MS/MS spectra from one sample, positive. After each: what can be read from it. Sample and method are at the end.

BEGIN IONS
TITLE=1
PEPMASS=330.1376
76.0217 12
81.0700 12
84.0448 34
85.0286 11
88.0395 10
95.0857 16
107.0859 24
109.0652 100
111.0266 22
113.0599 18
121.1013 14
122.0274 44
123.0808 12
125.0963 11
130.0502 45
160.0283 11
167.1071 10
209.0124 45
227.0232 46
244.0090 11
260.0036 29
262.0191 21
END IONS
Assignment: Likely formula C15H23NO5S ([M+H]+, ion C15H24NO5S+). Likely class: Carboxylic acids and derivatives. Collision energy 40.
Peaks:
76.0217 C2H6NS+
81.0700 C6H9+
84.0448 C4H6NO+
85.0286 C4H5O2+
88.0395 C3H6NO2+
95.0857 C7H11+
107.0859 C8H11+
109.0652 C7H9O+
111.0266 C6H7S+
113.0599 C6H9O2+
121.1013 C9H13+
122.0274 C3H8NO2S+
123.0808 C8H11O+
125.0963 C8H13O+
130.0502 C5H8NO3+
167.1071 C10H15O2+

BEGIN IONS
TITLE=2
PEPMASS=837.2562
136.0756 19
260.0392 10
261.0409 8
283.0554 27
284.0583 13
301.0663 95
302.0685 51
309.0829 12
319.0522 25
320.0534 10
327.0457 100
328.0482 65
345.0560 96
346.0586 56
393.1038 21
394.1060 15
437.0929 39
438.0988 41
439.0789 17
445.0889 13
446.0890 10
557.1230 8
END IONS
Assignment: By mass alone: 136.0756 C8H10NO+. Collision energy 30.

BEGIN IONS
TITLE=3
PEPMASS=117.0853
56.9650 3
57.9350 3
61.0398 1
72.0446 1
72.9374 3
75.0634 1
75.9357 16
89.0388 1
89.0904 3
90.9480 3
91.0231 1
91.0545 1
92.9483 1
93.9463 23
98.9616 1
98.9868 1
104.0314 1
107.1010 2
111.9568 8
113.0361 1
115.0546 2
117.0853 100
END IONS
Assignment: Precursor loses CO to 89.0904. Collision energy 20.

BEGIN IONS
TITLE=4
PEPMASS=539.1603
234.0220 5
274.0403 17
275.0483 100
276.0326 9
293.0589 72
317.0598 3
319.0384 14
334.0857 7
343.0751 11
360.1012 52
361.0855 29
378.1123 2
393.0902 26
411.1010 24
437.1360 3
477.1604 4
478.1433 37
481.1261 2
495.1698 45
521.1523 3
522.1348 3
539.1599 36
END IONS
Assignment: Precursor loses CO2 to 495.1698. Ranked ion formulas (unconfirmed): C26H27N4O7S+ (score 0.58, explains 98%). If right, neutral C26H26N4O7S, [M+H]+. Under C26H27N4O7S+: peaks explained: 495.1698 C25H27N4O5S+, 478.1433 C25H24N3O5S+, 411.1010 C21H19N2O5S+, 393.0902 C21H17N2O4S+, 334.0857 C15H16N3O4S+, 319.0384 C14H11N2O5S+, 276.0326 C13H10NO4S+, 234.0220 C11H8NO3S+. Collision energy 20.

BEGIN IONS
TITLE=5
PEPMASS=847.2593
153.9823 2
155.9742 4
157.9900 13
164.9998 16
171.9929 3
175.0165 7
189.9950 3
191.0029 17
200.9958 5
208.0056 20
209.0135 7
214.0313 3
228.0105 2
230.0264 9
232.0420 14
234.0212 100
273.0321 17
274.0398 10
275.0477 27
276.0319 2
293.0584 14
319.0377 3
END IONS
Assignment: Tentative composition C44H43N6O8S2+. Collision energy 50.
Peaks:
157.9900 C5H4NO3S+
208.0056 C7H4N4O2S+•
209.0135 C7H5N4O2S+
230.0264 C4H12N3O4S2+
232.0420 C4H14N3O4S2+
234.0212 C3H12N3O5S2+
273.0321 C5H13N4O5S2+
275.0477 C5H15N4O5S2+

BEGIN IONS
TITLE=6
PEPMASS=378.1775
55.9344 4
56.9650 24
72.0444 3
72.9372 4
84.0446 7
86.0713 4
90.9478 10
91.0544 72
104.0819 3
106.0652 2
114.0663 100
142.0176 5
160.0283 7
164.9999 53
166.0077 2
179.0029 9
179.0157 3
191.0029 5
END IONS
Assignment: By mass alone: 114.0663 C4H8N3O+, 91.0544 C7H7+, 84.0446 C4H6NO+. Collision energy 80.

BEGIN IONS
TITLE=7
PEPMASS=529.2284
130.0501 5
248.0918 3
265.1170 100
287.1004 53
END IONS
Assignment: Tentative composition C26H33N4O8+. Collision energy 15.
Peaks:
130.0501 C5H8NO3+
287.1004 C12H17NO7+•

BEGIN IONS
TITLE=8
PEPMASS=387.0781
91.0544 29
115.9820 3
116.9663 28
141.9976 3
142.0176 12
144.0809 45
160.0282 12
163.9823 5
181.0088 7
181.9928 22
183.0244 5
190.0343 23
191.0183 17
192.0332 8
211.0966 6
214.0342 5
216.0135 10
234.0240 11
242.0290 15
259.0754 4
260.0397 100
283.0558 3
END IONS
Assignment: By mass alone: 144.0809 C10H10N+, 91.0544 C7H7+. Collision energy 50.

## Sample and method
Species named by the depositors: Homo sapiens
Dataset: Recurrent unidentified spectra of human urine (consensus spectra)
